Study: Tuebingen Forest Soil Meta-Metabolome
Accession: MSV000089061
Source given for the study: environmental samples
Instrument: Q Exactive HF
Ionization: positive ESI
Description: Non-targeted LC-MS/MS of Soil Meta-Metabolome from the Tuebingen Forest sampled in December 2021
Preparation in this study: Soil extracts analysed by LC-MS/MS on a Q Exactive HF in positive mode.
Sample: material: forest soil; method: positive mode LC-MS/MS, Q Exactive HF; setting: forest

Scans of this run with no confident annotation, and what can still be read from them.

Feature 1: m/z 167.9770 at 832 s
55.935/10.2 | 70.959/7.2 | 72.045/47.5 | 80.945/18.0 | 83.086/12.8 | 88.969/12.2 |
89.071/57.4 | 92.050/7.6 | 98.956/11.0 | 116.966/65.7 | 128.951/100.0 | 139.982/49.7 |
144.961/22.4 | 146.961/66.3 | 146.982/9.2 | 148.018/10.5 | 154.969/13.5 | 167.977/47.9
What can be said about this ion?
Neutral losses: CO to 139.982.

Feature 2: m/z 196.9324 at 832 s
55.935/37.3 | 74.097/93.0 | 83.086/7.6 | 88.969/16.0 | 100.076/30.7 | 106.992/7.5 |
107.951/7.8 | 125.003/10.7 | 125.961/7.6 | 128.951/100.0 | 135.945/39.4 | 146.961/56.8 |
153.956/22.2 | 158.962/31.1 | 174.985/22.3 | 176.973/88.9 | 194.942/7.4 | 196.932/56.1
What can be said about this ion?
No annotation.

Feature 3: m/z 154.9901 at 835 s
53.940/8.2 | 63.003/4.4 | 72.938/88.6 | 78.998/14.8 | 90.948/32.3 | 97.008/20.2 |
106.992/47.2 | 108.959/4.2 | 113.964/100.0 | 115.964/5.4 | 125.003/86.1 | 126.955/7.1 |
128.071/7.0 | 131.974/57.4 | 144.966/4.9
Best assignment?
Probably not a sample metabolite as such: iron adduct ion, FeC4H7N2O+. (p = 0.90)

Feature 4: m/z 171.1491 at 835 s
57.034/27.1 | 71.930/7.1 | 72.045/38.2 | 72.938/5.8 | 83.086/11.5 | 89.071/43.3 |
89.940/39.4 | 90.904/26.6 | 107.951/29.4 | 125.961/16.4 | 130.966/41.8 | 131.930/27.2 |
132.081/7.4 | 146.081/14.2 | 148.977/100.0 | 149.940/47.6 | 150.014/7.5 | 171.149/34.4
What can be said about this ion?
Likely formula C9H18N2O ([M+H]+, ion C9H19N2O+). Some main peaks are unassigned, so the spectrum may be mixed.

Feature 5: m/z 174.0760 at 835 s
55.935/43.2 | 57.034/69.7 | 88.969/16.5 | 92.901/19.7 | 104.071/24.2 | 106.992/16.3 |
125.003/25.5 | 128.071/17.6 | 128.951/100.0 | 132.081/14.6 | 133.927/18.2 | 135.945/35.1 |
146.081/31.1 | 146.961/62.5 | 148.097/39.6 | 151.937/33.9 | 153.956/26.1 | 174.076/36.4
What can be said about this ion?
Best ion formula, uncertain: C7H12NO4+. Some main peaks are unassigned, so the spectrum may be mixed.

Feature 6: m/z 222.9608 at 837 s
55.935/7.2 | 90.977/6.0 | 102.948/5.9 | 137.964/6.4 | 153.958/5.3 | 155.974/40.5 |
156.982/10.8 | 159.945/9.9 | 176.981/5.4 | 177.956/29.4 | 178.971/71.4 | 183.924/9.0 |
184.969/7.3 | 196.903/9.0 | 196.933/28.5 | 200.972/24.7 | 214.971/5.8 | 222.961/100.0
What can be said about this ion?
Reads as inorganic or metal-containing ion. (p = 0.80)

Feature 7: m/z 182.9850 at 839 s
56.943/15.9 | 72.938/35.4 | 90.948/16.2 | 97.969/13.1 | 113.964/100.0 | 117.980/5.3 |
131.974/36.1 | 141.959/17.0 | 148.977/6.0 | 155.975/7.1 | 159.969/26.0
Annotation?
Reads as inorganic or metal-containing ion. (p = 0.80)

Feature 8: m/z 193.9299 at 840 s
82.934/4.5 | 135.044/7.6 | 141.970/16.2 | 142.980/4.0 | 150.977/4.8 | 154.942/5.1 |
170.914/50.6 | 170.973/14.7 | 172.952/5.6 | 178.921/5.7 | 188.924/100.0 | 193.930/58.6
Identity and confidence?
Reads as inorganic or metal-containing ion. (p = 0.80)

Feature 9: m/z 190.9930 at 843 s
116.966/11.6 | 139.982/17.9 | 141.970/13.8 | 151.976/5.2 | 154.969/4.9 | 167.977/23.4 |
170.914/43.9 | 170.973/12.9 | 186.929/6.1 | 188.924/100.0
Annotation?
Reads as inorganic or metal-containing ion. (p = 0.80)

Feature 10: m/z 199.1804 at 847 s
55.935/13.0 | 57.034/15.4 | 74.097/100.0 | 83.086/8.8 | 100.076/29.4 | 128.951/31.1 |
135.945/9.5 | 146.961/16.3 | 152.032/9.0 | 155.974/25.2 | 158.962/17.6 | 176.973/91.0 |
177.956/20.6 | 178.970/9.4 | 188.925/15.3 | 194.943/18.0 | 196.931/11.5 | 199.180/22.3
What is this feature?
Composition C11H23N2O+; not identified further. This scan alone may not settle the call. Some main peaks are unassigned, so the spectrum may be mixed.

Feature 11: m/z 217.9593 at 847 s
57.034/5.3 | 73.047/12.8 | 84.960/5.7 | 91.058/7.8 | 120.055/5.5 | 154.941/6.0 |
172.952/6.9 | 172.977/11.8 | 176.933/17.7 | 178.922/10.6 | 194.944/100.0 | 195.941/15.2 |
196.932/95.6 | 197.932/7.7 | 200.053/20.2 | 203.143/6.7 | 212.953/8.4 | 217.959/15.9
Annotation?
Reads as inorganic or metal-containing ion. (p = 0.80)

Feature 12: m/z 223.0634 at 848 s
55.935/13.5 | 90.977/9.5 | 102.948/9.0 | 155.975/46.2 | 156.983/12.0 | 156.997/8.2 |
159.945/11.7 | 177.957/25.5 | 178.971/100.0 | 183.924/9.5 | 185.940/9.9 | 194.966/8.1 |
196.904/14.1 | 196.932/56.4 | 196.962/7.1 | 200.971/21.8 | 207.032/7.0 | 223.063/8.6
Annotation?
Not annotated.

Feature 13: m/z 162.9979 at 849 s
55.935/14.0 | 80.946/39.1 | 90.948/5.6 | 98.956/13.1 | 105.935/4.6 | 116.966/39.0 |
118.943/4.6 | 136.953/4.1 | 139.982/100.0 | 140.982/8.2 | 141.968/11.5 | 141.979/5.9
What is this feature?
Reads as inorganic or metal-containing ion. (p = 0.80)

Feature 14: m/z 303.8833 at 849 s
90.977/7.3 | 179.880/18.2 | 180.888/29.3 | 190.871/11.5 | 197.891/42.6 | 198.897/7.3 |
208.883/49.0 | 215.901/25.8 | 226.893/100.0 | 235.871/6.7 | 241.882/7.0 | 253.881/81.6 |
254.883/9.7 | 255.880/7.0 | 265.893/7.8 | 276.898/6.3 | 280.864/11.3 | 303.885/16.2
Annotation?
Reads as inorganic or metal-containing ion. (p = 0.80)

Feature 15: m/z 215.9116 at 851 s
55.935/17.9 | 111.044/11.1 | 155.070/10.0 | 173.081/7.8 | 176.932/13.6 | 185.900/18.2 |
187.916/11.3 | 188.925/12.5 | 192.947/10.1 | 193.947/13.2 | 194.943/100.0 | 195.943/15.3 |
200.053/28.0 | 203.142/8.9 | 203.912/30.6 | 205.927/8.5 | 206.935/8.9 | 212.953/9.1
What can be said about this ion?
Reads as inorganic or metal-containing ion. (p = 0.80)
